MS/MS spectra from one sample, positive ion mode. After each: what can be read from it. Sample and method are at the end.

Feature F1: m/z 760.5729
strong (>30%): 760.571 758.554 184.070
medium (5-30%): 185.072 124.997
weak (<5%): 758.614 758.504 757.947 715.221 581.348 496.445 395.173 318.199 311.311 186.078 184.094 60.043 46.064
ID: Likely the lipid PC 34:2 (C42H80NO8P, [M+H]+). What was isolated is the M+2 isotope of that ion. tR 19.7 min. CE 20.

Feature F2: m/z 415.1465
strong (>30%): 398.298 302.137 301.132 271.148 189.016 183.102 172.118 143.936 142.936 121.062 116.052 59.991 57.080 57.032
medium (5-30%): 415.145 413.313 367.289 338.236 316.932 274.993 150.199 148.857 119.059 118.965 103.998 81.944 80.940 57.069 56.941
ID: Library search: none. Formula: undetermined. Low-mass fragments fit 57.069 C4H9+, 57.032 C3H5O+. tR 19.7 min. CE 20.

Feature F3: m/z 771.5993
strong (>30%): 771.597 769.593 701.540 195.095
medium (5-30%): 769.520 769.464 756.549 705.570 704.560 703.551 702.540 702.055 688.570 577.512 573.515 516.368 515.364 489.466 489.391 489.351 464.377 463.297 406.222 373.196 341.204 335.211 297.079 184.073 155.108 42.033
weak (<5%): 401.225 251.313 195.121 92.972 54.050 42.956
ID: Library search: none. Formula: undetermined. Low-mass fragments fit 155.108 C9H15O2+, 42.033 C2H4N+. tR 19.8 min. CE 20.

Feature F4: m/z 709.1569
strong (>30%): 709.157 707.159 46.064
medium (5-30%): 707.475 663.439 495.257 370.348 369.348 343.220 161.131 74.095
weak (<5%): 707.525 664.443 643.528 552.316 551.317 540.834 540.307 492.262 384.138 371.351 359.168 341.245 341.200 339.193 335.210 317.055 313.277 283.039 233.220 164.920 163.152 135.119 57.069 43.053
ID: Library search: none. Formula: undetermined. Low-mass fragments fit 74.095 C4H12N+, 46.064 C2H8N+. tR 20.0 min. CE 20.

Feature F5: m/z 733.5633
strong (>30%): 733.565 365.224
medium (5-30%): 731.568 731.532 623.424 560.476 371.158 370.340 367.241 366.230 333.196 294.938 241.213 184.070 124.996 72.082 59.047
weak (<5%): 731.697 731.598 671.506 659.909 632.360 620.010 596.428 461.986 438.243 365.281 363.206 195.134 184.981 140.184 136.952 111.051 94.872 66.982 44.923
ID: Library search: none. Formula: undetermined. Low-mass fragments fit 72.082 C4H10N+, 59.047 C3H7O+. tR 20.3 min. CE 20.

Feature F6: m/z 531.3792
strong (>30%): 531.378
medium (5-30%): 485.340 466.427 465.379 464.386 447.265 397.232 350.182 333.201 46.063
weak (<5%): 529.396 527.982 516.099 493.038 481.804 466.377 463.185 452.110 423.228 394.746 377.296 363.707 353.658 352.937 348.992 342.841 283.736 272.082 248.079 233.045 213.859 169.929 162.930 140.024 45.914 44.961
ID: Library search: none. Formula: undetermined. Neutral losses: C2H6O to 485.340. Low-mass fragments fit 46.063 C2H8N+. tR 20.3 min. CE 20.

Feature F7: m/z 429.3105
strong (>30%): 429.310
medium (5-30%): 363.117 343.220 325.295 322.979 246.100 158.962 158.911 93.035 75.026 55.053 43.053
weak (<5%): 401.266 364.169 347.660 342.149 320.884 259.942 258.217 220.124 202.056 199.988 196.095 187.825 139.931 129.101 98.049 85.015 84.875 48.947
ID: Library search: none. Formula: undetermined. Low-mass fragments fit 55.053 C4H7+, 43.053 C3H7+. tR 20.6 min. CE 20.

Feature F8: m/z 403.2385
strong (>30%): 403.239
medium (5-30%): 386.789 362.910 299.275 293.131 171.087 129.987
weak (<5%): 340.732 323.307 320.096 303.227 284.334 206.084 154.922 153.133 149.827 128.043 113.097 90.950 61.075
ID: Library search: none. Formula: undetermined. Low-mass fragments fit 113.097 C7H13O+, 61.075 C2H9N2+. tR 20.7 min. CE 20.

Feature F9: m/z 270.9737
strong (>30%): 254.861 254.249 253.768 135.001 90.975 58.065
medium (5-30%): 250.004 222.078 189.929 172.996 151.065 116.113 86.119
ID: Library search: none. Formula: undetermined. Neutral losses: H3PO4 to 172.996. Low-mass fragments fit 58.065 C3H8N+. tR 21.0 min. CE 20.

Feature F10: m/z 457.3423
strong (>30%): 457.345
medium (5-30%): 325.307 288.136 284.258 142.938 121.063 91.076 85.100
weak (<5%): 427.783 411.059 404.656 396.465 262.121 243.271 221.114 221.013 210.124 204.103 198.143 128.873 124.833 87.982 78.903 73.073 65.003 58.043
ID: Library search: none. Formula candidates: C26H50O4P+, score 0.10. Low-mass fragments fit 91.076 C4H11O2+, 85.100 C6H13+. tR 21.0 min. CE 20.

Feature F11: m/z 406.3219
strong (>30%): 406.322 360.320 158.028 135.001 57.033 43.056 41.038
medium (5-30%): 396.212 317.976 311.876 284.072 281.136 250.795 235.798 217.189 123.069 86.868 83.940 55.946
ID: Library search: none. Formula: undetermined. Neutral losses: CH2O2 to 360.320. Low-mass fragments fit 57.033 C3H5O+, 43.056 C3H7+, 41.038 C3H5+. tR 21.0 min. CE 20.

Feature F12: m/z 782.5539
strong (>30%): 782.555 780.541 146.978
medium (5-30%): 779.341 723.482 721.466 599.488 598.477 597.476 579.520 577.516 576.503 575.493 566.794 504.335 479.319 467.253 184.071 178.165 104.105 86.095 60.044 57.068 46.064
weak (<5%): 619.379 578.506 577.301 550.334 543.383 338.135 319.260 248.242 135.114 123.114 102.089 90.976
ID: Tentative composition C42H80NNaO8P+. What was isolated is the M+2 isotope of that ion. The spectrum may be mixed. tR 21.0 min. CE 20.

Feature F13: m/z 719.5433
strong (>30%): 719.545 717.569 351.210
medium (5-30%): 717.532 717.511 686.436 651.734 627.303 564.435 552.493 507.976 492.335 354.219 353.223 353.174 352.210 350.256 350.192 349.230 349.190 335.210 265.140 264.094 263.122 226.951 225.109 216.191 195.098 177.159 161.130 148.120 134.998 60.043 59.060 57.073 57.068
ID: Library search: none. Formula: undetermined. Low-mass fragments fit 60.043 C2H6NO+, 59.060 C2H7N2+, 57.068 C4H9+. tR 21.0 min. CE 20.

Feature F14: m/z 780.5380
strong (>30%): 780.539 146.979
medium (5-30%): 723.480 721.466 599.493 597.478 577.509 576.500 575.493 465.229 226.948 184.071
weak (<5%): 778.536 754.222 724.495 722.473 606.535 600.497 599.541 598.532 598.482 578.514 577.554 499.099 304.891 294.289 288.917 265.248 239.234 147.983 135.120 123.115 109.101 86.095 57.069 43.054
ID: The ion is C42H80NNaO8P+. Class: Glycerophospholipids. tR 21.1 min. CE 20.
Peaks: 721.466: C39H71NaO8P+ (C3H9N lost); 239.234: C16H31O+; 57.069: C4H9+

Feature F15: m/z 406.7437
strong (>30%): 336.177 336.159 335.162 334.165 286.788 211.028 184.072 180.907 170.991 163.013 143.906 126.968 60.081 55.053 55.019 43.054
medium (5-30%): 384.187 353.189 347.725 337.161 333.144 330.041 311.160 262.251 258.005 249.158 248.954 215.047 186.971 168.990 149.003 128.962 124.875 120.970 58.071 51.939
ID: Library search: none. Formula: undetermined. Low-mass fragments fit 60.081 C3H10N+, 55.053 C4H7+, 55.019 C3H3O+, 43.054 C3H7+. The spectrum may be mixed. tR 21.2 min. CE 20.

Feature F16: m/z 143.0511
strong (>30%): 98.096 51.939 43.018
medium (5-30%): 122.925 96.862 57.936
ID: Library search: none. Formula: undetermined. Low-mass fragments fit 43.018 C2H3O+. tR 21.3 min. CE 20.

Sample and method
Source: Homo sapiens
MS platform: Bruker TIMS tof MS
Study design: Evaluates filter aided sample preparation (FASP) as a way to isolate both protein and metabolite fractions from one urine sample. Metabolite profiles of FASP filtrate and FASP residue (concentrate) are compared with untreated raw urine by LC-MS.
Extract: untreated raw urine
Material: urine
Run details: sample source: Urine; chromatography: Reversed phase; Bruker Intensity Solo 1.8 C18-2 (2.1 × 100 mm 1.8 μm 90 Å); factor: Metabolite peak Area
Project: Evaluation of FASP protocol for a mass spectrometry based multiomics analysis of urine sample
